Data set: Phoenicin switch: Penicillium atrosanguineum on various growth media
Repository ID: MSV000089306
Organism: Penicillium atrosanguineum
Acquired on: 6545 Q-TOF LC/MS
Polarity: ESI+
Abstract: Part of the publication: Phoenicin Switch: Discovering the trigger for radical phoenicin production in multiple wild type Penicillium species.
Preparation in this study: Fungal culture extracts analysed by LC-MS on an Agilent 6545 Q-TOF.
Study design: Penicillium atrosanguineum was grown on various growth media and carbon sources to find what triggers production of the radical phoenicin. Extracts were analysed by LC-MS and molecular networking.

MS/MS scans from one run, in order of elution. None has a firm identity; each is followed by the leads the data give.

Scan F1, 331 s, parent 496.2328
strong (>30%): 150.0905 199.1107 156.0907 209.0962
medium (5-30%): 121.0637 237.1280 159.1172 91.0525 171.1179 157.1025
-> Ion formula probably C28H34NO7+. This scan alone may not settle the call. Confidence 0.74.
Peak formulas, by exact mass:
- m/z 121.0637 C8H9O+
- m/z 150.0905 C9H12NO+
- m/z 159.1172 C12H15+
- m/z 199.1107 C14H15O+
- m/z 209.0962 C15H13O+
- m/z 237.1280 C17H17O+

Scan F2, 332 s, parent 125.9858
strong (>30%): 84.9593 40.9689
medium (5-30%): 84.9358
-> Likely inorganic or metal-containing ion. Confidence 0.80.

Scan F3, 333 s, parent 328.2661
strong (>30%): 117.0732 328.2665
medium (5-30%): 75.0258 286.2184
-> Precursor loses C3H6 to 286.2184. Tentative formulas, best first: C19H38NOS+ (score 0.30, explains 82%). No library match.

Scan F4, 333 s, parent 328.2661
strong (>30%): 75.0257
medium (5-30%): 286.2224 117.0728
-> Tentative formulas, best first: C19H38NOS+ (score 0.25, explains 62%). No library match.

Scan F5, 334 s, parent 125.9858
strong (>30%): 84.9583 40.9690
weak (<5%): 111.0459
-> Likely inorganic or metal-containing ion. This scan alone may not settle the call. Confidence 0.70.

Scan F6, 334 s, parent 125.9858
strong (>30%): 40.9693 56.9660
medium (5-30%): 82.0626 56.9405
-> Likely inorganic or metal-containing ion. Confidence 0.80.

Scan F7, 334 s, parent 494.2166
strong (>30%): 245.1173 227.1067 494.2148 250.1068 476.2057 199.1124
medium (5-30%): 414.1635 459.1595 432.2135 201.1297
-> Ion formula probably C28H32NO7+. Confidence 0.79.
Peak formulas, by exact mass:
- m/z 199.1124 C14H15O+
- m/z 227.1067 C15H15O2+
- m/z 245.1173 C15H17O3+
- m/z 250.1068 C13H16NO4+
- m/z 476.2057 C28H30NO6+ loss of H2O
- m/z 494.2148 C28H32NO7+ precursor

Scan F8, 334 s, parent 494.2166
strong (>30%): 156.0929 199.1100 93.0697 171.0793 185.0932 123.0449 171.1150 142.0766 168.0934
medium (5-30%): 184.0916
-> Ion formula probably C28H32NO7+. This scan alone may not settle the call. Confidence 0.89.
Peak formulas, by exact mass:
- m/z 93.0697 C7H9+
- m/z 123.0449 C7H7O2+
- m/z 142.0766 C11H10+•
- m/z 156.0929 C12H12+•
- m/z 168.0934 C13H12+•
- m/z 171.0793 C12H11O+

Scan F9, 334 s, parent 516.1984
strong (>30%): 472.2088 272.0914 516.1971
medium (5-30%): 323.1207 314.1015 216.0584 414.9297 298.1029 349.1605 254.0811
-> C28H31NNaO7+; most likely C28H31NO7 as [M+Na]+. No structure assigned. This scan alone may not settle the call. Confidence 0.80.
Peak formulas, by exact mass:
- m/z 254.0811 C15H12NO3+
- m/z 272.0914 C15H14NO4+
- m/z 298.1029 C15H17NNaO4+
- m/z 472.2088 C27H31NNaO5+ loss of CO2
- m/z 516.1971 C28H31NNaO7+ precursor

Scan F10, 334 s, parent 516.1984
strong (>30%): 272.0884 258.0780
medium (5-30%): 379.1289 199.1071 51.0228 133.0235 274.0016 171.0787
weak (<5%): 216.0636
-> C28H31NNaO7+; most likely C28H31NO7 as [M+Na]+. No structure assigned. This scan alone may not settle the call. Confidence 0.80.
Peak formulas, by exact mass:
- m/z 51.0228 C4H3+
- m/z 171.0787 C10H12NaO+
- m/z 216.0636 C10H11NNaO3+
- m/z 272.0884 C13H15NNaO4+
- m/z 379.1289 C24H20NaO3+ loss of C4H11NO4

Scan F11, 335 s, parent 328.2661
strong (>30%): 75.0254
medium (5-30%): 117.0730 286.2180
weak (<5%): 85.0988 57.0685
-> Tentative formulas, best first: C19H38NOS+ (score 0.32, explains 69%). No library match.

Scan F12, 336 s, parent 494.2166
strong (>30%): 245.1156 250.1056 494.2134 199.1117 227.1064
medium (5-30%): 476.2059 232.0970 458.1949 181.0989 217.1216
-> Ion formula probably C28H32NO7+. Confidence 0.79.
Peak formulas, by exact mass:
- m/z 199.1117 C14H15O+
- m/z 217.1216 C14H17O2+
- m/z 227.1064 C15H15O2+
- m/z 232.0970 C13H14NO3+
- m/z 245.1156 C15H17O3+
- m/z 250.1056 C13H16NO4+
- m/z 458.1949 C28H28NO5+ loss of 2 H2O
- m/z 476.2059 C28H30NO6+ loss of H2O
- m/z 494.2134 C28H32NO7+ precursor

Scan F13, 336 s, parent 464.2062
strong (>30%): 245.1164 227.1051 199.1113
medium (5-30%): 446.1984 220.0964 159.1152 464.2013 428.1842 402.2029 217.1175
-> C27H30NO6+; most likely C27H29NO6 as [M+H]+. No structure assigned. Confidence 0.83.
Peak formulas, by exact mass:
- m/z 199.1113 C14H15O+
- m/z 220.0964 C12H14NO3+
- m/z 227.1051 C15H15O2+
- m/z 245.1164 C15H17O3+
- m/z 428.1842 C27H26NO4+ loss of 2 H2O
- m/z 446.1984 C27H28NO5+ loss of H2O
- m/z 464.2013 C27H30NO6+ precursor

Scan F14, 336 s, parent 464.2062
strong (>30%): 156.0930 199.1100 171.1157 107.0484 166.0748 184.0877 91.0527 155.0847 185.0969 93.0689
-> C27H30NO6+; most likely C27H29NO6 as [M+H]+. No structure assigned. Confidence 0.72.
Peak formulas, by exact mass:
- m/z 93.0689 C7H9+
- m/z 107.0484 C7H7O+
- m/z 155.0847 C12H11+
- m/z 156.0930 C12H12+•
- m/z 171.1157 C13H15+
- m/z 184.0877 C13H12O+•
- m/z 185.0969 C13H13O+
- m/z 199.1100 C14H15O+

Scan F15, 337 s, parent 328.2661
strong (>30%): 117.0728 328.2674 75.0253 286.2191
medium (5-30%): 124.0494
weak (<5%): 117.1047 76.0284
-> Precursor loses C3H6 to 286.2191. Tentative formulas, best first: C19H38NOS+ (score 0.29, explains 67%). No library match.
